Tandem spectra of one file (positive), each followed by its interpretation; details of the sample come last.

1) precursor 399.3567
(296.294 | 100) "C19H38NO+ loss of C4H9NO2"
(297.296 | 16)
(298.300 | 5)
(399.357 | 10) "C23H47N2O3+ precursor"
Annotation: Likely pendecamaine, CCCCCCCCCCCCCCCC(=O)NCCC[N+](C)(C)CC(=O)[O-] or a close isomer (C23H46N2O3, [M+H]+). Class: Carboxylic acids and derivatives. Estimated probability 0.80. RT 5.7 min.
Chance of each structure for C23H46N2O3 [M+H]+: pendecamaine, CCCCCCCCCCCCCCCC(=O)NCCC[N+](C)(C)CC(=O)[O-] 0.80; none of these 0.20

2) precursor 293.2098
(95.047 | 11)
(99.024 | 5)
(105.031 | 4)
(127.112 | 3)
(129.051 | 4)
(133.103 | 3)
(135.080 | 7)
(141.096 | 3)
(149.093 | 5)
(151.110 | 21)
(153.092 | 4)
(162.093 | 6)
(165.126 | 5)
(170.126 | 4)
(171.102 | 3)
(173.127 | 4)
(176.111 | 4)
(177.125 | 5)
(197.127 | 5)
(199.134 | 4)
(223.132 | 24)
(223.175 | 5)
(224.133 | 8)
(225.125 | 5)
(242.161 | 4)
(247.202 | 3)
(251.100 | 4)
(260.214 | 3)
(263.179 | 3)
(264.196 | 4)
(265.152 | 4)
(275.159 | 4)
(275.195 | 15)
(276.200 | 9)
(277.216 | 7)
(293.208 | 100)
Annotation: Ion formula probably C18H29O3+. This scan alone may not settle the call. RT 5.6 min.

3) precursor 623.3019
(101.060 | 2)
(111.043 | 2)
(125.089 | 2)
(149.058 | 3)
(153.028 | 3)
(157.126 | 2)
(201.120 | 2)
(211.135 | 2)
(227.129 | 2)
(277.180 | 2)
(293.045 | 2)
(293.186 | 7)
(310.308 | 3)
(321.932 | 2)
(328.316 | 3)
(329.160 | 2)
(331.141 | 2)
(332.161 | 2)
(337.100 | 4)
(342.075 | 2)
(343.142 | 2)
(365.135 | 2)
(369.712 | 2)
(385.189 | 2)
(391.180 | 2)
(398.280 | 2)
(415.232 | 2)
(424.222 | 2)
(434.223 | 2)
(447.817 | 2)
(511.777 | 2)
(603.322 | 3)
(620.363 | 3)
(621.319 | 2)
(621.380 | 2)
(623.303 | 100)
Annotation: Ion formula probably C30H48NaO12+. Another ion of the same compound would help confirm this. RT 5.8 min.

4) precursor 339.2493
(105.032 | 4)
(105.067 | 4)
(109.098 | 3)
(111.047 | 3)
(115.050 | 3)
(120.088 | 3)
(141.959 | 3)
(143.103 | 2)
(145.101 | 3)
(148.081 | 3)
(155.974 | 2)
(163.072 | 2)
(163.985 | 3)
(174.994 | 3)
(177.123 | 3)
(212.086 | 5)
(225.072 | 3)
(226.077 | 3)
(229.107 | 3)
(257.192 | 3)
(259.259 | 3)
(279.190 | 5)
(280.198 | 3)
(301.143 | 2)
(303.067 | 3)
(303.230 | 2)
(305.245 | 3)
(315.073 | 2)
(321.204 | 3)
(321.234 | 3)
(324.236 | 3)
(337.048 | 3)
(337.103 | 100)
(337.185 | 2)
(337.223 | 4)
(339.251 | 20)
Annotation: Ion formula probably C18H36NaO4+. This scan alone may not settle the call. Much of the strong signal is not assigned to this ion. RT 5.6 min.

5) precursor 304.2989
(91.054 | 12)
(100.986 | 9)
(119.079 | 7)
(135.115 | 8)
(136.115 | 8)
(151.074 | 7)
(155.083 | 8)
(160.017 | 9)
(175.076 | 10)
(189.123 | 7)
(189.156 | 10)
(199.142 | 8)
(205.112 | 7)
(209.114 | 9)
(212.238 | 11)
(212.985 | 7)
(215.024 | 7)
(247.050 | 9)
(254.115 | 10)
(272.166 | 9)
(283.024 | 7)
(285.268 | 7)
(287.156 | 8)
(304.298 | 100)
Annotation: [M]+ of C21H38N; a weak lead is Benzododecinium, CCCCCCCCCCCC[N+](C)(C)Cc1ccccc1 or something close to it. RT 5.6 min.

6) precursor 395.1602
(93.070 | 4) "C7H9+"
(101.095 | 8) "C6H13O+"
(105.029 | 8)
(115.074 | 4) "C6H11O2+"
(126.986 | 5)
(129.053 | 5) "C6H9O3+"
(143.065 | 4)
(145.121 | 100) "C8H17O2+"
(146.122 | 18)
(152.064 | 6)
(152.100 | 5)
(175.015 | 8)
(177.089 | 38) "C11H13O2+"
(178.093 | 10)
(195.123 | 8)
(201.107 | 7)
(251.044 | 49) "C12H12O4P+ loss of C8H16O2"
(252.046 | 15)
(254.147 | 5)
(273.166 | 6)
(276.040 | 5)
(277.059 | 14) "C14H14O4P+ loss of C6H14O2"
(277.189 | 5)
(280.162 | 5)
(295.074 | 7) "C14H16O5P+ loss of C6H12O"
(321.098 | 9)
(339.100 | 15) "C16H20O6P+ loss of C4H8"
(357.231 | 5)
(369.192 | 5)
(377.321 | 7)
(379.250 | 5)
(384.214 | 5)
(385.236 | 5)
(393.222 | 10)
(393.254 | 9)
(395.164 | 31) "C20H28O6P+ precursor"
Annotation: C20H28O6P+; most likely C20H27O6P as [M+H]+. No structure assigned. Estimated probability 0.83. RT 5.9 min.
Chance of each structure for C20H27O6P [M+H]+: CCCCOCCOCCOP(=O)(Oc1ccccc1)Oc1ccccc1 (in silico) 0.19; none of these 0.81

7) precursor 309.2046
(93.070 | 4) "C7H9+"
(95.050 | 4) "C6H7O+"
(98.982 | 5)
(103.054 | 4)
(104.981 | 4)
(105.069 | 4)
(107.048 | 6) "C7H7O+"
(111.049 | 4)
(123.043 | 16) "C7H7O2+ loss of C11H22O2"
(139.077 | 4)
(147.116 | 4) "C11H15+ loss of C7H14O4"
(153.029 | 7)
(163.107 | 4)
(177.091 | 4) "C11H13O2+ loss of C7H16O2"
(193.121 | 100) "C12H17O2+ loss of C6H12O2"
(194.122 | 29)
(201.109 | 6) "C10H17O4+ loss of C8H12"
(206.198 | 4)
(208.110 | 5)
(219.098 | 4)
(223.144 | 4)
(231.102 | 4)
(247.207 | 9) "C17H27O+ loss of CH2O3"
(249.151 | 7)
(251.078 | 4)
(255.181 | 4)
(263.202 | 4)
(265.225 | 4)
(277.009 | 4)
(291.193 | 8) "C18H27O3+ loss of H2O"
(292.221 | 5)
(293.110 | 4)
(293.212 | 13)
(307.219 | 7)
(307.307 | 5)
(309.205 | 4) "C18H29O4+ precursor"
Annotation: Ion formula probably C18H29O4+. This scan alone may not settle the call. Estimated probability 0.53. RT 5.7 min.

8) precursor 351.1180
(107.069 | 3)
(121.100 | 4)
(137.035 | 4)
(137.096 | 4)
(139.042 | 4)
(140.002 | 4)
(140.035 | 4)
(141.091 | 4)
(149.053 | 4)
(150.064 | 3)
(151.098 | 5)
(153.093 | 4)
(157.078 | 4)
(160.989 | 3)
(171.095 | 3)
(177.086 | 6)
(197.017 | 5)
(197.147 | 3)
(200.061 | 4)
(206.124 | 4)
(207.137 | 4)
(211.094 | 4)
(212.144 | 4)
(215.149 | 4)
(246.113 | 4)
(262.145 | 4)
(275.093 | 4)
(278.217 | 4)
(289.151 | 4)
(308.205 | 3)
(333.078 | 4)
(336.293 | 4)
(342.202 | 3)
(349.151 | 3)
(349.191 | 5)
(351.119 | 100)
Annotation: Ion formula probably C19H20NaO5+. Another ion of the same compound would help confirm this. RT 5.7 min.

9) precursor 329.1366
(104.060 | 5)
(105.032 | 22) "C7H5O+"
(111.114 | 5)
(119.049 | 12) "C8H7O+"
(123.116 | 6) "C9H15+"
(125.100 | 5)
(135.101 | 6)
(137.084 | 4)
(139.075 | 5) "C8H11O2+ loss of C11H10O3"
(149.059 | 100) "C9H9O2+ loss of C10H12O3"
(149.096 | 6) "C10H13O+ loss of C9H8O4"
(163.073 | 35) "C10H11O2+ loss of C9H10O3"
(177.160 | 5)
(194.114 | 5)
(199.165 | 4)
(209.138 | 5)
(217.194 | 5)
(219.213 | 5)
(231.173 | 5)
(231.956 | 5)
(241.775 | 5)
(243.205 | 4)
(244.155 | 7)
(257.128 | 5)
(265.173 | 5)
(268.187 | 9)
(269.089 | 5)
(273.020 | 5)
(275.202 | 5)
(282.155 | 5)
(289.188 | 5)
(291.203 | 4)
(293.210 | 11)
(297.233 | 5)
(310.365 | 5)
(311.091 | 4)
Annotation: Ion formula probably C19H21O5+. Estimated probability 0.58. RT 5.7 min.

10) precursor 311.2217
(99.044 | 7) "C5H7O2+"
(99.081 | 6) "C6H11O+"
(105.070 | 14) "C8H9+"
(107.046 | 6)
(121.068 | 8)
(121.105 | 7)
(123.116 | 8) "C9H15+ loss of C9H16O4"
(145.106 | 8)
(145.122 | 8) "C8H17O2+ loss of C10H14O2"
(149.057 | 22)
(149.128 | 8)
(153.033 | 7)
(155.108 | 8)
(159.113 | 7)
(169.984 | 7)
(179.102 | 7)
(193.125 | 7)
(201.007 | 8)
(211.133 | 8) "C12H19O3+ loss of C6H12O"
(219.216 | 10)
(220.126 | 7)
(221.122 | 7)
(221.148 | 7)
(225.146 | 7) "C13H21O3+ loss of C5H10O"
(235.177 | 7)
(247.212 | 11)
(273.158 | 7)
(273.181 | 7)
(291.201 | 10)
(293.210 | 100) "C18H29O3+ loss of H2O"
(294.210 | 40)
(295.125 | 9)
(299.224 | 7)
(309.144 | 7)
(309.172 | 7)
(311.218 | 7) "C18H31O4+ precursor"
Annotation: Ion formula probably C18H31O4+. Estimated probability 0.58. RT 5.7 min.
Chance of each structure for C18H30O4 [M+H]+: Plymuthipyranone B, CCCCCCCCCC1CC(=O)C(=C(O)CCC)C(=O)O1 0.07; Cephalosporolide H, CCCCCCCC1CCC2(CC3OC(=O)C(C)(C)C3O2)O1 0.05; 2-dodec-2-enylidene-4-methylpentanedioic acid, CCCCCCCCCC=CC=C(CC(C)C(=O)O)C(=O)O 0.03; none of these 0.85

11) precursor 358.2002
(101.064 | 4)
(105.032 | 35) "C7H5O+"
(106.035 | 7)
(121.066 | 4) "C8H9O+"
(123.080 | 4)
(125.060 | 5) "C7H9O2+"
(133.103 | 3)
(135.048 | 3)
(137.126 | 4)
(155.066 | 6)
(157.011 | 3)
(159.113 | 4)
(161.878 | 4)
(163.074 | 100) "C10H11O2+ loss of C11H17NO2"
(164.077 | 8)
(164.122 | 3)
(169.101 | 3)
(173.095 | 4)
(178.082 | 3)
(191.106 | 12) "C12H15O2+ loss of C9H13NO2"
(192.109 | 6)
(195.109 | 3)
(200.055 | 3)
(203.138 | 4)
(233.236 | 3)
(240.099 | 4)
(249.110 | 3)
(256.093 | 3)
(262.261 | 4)
(263.238 | 3)
(293.154 | 3)
(329.171 | 3)
(332.146 | 3)
(344.158 | 3)
(355.291 | 3)
(358.198 | 8) "C21H28NO4+ precursor"
Annotation: Ion formula probably C21H28NO4+. Estimated probability 0.77. RT 5.6 min.

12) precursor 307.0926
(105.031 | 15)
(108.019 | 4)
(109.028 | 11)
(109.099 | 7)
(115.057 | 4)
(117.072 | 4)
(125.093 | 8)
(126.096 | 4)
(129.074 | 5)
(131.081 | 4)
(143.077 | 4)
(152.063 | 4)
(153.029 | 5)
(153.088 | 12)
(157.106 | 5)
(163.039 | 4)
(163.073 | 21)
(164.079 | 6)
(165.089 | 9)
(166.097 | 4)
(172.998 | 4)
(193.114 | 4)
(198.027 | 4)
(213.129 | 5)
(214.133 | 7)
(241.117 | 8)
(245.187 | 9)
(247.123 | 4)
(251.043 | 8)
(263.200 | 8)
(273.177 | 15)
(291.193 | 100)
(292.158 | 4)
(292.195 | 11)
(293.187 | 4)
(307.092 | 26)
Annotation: Ion formula probably C17H16NaO4+. Much of the strong signal is not assigned to this ion. RT 5.8 min.

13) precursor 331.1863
(105.033 | 22) "C7H5O+"
(105.072 | 3)
(106.033 | 4)
(110.102 | 4)
(113.101 | 4)
(119.016 | 4)
(125.096 | 3)
(148.985 | 3)
(149.059 | 100) "C9H9O2+ loss of C9H19NaO2"
(150.064 | 10)
(151.112 | 5) "C10H15O+ loss of C8H13NaO3"
(155.076 | 3)
(162.134 | 3)
(200.095 | 4)
(201.131 | 4)
(230.074 | 3)
(239.243 | 3)
(249.236 | 4)
(255.127 | 4)
(261.097 | 3)
(271.203 | 5)
(287.237 | 3)
(294.223 | 6)
(297.195 | 4)
(298.039 | 4)
(309.700 | 4)
(312.214 | 3)
(313.277 | 3)
(315.183 | 3)
(315.239 | 3)
(331.188 | 25) "C18H28NaO4+ precursor"
Annotation: Ion formula probably C18H28NaO4+. This scan alone may not settle the call. Estimated probability 0.66. RT 5.7 min.
Chance of each structure for C18H28O4 [M+Na]+: 2-(2-heptoxyethoxy)ethyl benzoate, CCCCCCCOCCOCCOC(=O)c1ccccc1 0.24; none of these 0.76

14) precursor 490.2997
(109.099 | 12) "C8H13+"
(111.042 | 19) "C6H7O2+"
(115.057 | 10)
(121.064 | 13) "C8H9O+"
(135.078 | 9) "C9H11O+"
(137.096 | 22) "C9H13O+"
(165.091 | 24) "C10H13O2+"
(167.142 | 11) "C11H19O+"
(175.146 | 10) "C13H19+"
(183.102 | 14) "C10H15O3+"
(201.110 | 40) "C10H17O4+"
(225.169 | 9)
(245.144 | 8)
(255.157 | 76) "C14H23O4+"
(256.160 | 19)
(257.161 | 12)
(265.139 | 10) "C15H21O4+"
(273.167 | 91) "C14H25O5+"
(274.166 | 9) "C13H24NO5+"
(339.220 | 9)
(374.210 | 11)
(383.204 | 21)
(384.214 | 10)
(392.227 | 8) "C18H34NO8+ loss of C6H10O"
(392.662 | 8)
(401.214 | 100) "C20H33O8+ loss of C4H11NO"
(402.216 | 43)
(403.224 | 14)
(407.727 | 9)
(455.263 | 65) "C24H39O8+ loss of H2O + NH3"
(456.260 | 13) "C23H38NO8+ loss of CH6O"
(473.279 | 27)
(474.277 | 15)
(475.278 | 10)
(487.303 | 13)
(488.367 | 11)
Annotation: Ion formula probably C24H44NO9+. Estimated probability 0.53. RT 5.6 min.

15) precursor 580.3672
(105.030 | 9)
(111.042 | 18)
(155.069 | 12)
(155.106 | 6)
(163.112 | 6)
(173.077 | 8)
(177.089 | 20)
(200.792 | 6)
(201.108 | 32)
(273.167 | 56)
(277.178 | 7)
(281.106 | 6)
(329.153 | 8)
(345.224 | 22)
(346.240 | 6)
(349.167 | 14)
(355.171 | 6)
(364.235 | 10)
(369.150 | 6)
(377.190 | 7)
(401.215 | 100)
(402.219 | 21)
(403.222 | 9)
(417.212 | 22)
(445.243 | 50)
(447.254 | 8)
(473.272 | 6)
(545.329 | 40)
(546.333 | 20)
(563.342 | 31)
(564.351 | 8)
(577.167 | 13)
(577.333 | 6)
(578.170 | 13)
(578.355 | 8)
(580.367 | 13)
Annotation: C28H54NO11+; most likely C28H50O11 as [M+NH4]+. No structure assigned. RT 5.7 min.

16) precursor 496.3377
(98.983 | 3) "H4O4P+"
(101.022 | 3) "C4H5O3+"
(104.105 | 16) "C5H14NO+"
(105.032 | 3) "C7H5O+"
(105.113 | 3)
(124.999 | 4) "C2H6O4P+"
(154.972 | 2) "C2H4O6P+"
(165.081 | 3)
(171.110 | 5)
(176.153 | 3)
(177.090 | 6) "C11H13O2+"
(177.127 | 3) "C12H17O+"
(178.080 | 3)
(184.071 | 18) "C5H15NO4P+"
(205.083 | 3) "C12H13O3+"
(247.065 | 3)
(249.226 | 3)
(261.112 | 3)
(277.095 | 3)
(293.212 | 3)
(305.109 | 3)
(315.154 | 3) "C12H28O7P+ loss of C12H23N"
(349.216 | 3) "C17H34O5P+ loss of C7H17NO2"
(351.150 | 3)
(359.202 | 3)
(383.189 | 3)
(455.193 | 3)
(463.306 | 3)
(478.321 | 5) "C24H49NO6P+ loss of H2O"
(480.349 | 3)
(482.365 | 3)
(491.239 | 3)
(493.319 | 4)
(494.249 | 4)
(494.278 | 3)
(496.338 | 100) "C24H51NO7P+ precursor"
Annotation: Ion formula probably C24H51NO7P+. Class: Glycerophospholipids. Estimated probability 0.90. RT 5.8 min.

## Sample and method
Species: Homo sapiens
Acquired on: maXis
Study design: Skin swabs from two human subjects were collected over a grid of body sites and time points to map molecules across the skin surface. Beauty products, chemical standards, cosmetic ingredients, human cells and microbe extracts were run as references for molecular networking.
Material: skin swab
Dataset: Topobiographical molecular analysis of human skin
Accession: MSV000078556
